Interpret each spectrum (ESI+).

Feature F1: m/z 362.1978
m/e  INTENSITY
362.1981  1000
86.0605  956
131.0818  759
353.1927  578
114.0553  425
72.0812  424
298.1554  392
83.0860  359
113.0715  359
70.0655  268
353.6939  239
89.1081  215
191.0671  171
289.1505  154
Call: By mass alone: 131.0818 C5H11N2O2+, 114.0553 C5H8NO2+, 113.0715 C5H9N2O+, 86.0605 C4H8NO+, 83.0860 C6H11+, 72.0812 C4H10N+, 70.0655 C4H8N+. Formula: undetermined. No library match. RT = 80 s

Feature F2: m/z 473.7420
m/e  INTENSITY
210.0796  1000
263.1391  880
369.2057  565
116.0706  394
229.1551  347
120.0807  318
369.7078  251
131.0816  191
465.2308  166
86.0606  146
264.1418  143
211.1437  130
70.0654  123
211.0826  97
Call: By mass alone: 131.0816 C5H11N2O2+, 120.0807 C8H10N+, 116.0706 C5H10NO2+, 86.0606 C4H8NO+, 70.0654 C4H8N+. Formula: undetermined. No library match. RT = 126 s

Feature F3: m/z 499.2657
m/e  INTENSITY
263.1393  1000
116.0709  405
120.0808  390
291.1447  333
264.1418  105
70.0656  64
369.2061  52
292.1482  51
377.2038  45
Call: By mass alone: 120.0808 C8H10N+, 116.0709 C5H10NO2+, 70.0656 C4H8N+. Formula: undetermined. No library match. RT = 142 s

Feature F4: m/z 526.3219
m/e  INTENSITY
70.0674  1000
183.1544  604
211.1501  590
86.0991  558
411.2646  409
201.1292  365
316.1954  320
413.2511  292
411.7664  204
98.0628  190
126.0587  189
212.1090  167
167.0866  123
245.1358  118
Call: Composition C25H44N5O7+; not identified further. This scan alone may not settle the call. RT = 211 s

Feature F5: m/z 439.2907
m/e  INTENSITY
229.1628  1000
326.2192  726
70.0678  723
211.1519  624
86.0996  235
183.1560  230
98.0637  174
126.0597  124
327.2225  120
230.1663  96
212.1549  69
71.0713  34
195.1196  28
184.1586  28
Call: Composition C22H39N4O5+; not identified further. This scan alone may not settle the call. Much of the strong signal is not assigned to this ion. RT = 219 s

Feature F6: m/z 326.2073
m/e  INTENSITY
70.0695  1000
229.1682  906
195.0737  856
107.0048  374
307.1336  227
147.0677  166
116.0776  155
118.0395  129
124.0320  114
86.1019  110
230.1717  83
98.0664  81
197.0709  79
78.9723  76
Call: Composition C16H28N3O4+; not identified further. This scan alone may not settle the call. RT = 240 s

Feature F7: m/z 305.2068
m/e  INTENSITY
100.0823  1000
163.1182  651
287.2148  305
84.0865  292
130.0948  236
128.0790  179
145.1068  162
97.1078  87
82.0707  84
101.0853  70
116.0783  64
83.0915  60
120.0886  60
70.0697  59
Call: Composition C14H29N2O5+; not identified further. This scan alone may not settle the call. Much of the strong signal is not assigned to this ion. RT = 244 s

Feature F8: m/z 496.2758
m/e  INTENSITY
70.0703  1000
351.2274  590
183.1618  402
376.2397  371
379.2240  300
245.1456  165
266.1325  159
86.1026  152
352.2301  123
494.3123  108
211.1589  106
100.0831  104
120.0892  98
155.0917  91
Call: Composition C23H38N5O7+; not identified further. This scan alone may not settle the call. RT = 253 s

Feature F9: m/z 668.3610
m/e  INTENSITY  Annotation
229.1693  1000  C15H21N2+
440.2784  714
212.1165  551  C10H16N2O3+•
70.0699  268
184.1199  185  C7H14N5O+
441.2813  166
201.1363  164
230.1726  135
167.0922  128
309.1654  112  C12H25N2O7+
195.0889  100
440.2427  87  C26H34NO5+
326.1923  72  C12H28N3O7+
213.1198  60
Call: Ion C30H50N7O10+, likely [M+H]+ of C30H49N7O10; structure open. This scan alone may not settle the call. RT = 264 s

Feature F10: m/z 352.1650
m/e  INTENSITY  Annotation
159.1010  1000  C8H15O3+
335.1585  532
132.0885  365
144.0894  316
130.0726  214
170.0707  129  C10H8N3+
336.1625  110
146.0688  108
120.0875  108
160.1042  99
142.0735  70
145.0925  31
133.0914  28
131.0765  28
Call: Tentative composition C20H22N3O3+. RT = 269 s

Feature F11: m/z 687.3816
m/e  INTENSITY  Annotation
249.1087  1000
183.1569  525
211.1530  417
362.1974  349
229.1644  346
221.1130  331  C8H17N2O5+
70.0682  228
116.0756  187
250.1121  120
326.2217  118
572.3424  102
110.0760  93
363.2018  77
223.1640  76
Call: Ion C33H51N8O8+, likely [M+H]+ of C33H50N8O8; structure open. Class: Polypeptides. This scan alone may not settle the call. RT = 297 s

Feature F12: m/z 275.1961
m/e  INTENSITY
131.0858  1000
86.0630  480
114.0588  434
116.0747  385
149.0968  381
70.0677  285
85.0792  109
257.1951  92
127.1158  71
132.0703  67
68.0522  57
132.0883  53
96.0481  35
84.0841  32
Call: Formula: undetermined. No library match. RT = 308 s

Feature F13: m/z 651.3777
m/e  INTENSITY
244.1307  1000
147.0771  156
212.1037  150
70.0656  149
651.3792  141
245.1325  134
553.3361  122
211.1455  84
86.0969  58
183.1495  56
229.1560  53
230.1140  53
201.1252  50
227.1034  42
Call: By mass alone: 147.0771 C5H11N2O3+, 86.0969 C5H12N+, 70.0656 C4H8N+. Formula: undetermined. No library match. RT = 364 s

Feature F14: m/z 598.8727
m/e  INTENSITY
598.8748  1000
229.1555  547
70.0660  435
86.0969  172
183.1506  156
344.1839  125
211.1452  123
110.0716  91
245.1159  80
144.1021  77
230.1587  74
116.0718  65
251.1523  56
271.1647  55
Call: By mass alone: 144.1021 C7H14NO2+, 110.0716 C5H8N3+, 86.0969 C5H12N+. Formula: undetermined. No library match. RT = 382 s

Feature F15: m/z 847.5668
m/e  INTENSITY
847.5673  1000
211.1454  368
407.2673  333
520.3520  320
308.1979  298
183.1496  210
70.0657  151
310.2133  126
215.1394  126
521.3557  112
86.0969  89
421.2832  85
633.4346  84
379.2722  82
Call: By mass alone: 86.0969 C5H12N+, 70.0657 C4H8N+. Formula: undetermined. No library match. RT = 393 s

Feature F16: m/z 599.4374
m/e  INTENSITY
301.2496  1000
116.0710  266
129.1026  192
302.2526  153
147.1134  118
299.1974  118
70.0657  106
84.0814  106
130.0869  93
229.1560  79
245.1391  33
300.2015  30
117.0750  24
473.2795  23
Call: By mass alone: 147.1134 C6H15N2O2+, 130.0869 C6H12NO2+, 129.1026 C6H13N2O+, 116.0710 C5H10NO2+, 84.0814 C5H10N+, 70.0657 C4H8N+. Formula: undetermined. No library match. RT = 397 s

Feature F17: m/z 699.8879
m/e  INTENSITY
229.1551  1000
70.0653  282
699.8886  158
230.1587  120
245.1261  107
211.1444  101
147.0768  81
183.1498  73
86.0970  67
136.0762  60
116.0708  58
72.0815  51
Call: By mass alone: 147.0768 C5H11N2O3+, 136.0762 C8H10NO+, 116.0708 C5H10NO2+, 86.0970 C5H12N+, 70.0653 C4H8N+. Formula: undetermined. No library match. RT = 411 s

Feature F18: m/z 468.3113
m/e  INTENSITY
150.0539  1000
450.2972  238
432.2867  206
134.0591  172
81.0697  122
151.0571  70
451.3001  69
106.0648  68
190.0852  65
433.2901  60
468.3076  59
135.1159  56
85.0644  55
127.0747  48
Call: By mass alone: 106.0648 C7H8N+, 81.0697 C6H9+. Formula: undetermined. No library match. RT = 758 s

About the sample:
Sample origin: Burkholderia
Instrument: impact
Extract: solid-phase extraction
Medium: LB
Time: 48 h
Title: Burkholderia trimethoprim LB
Accession: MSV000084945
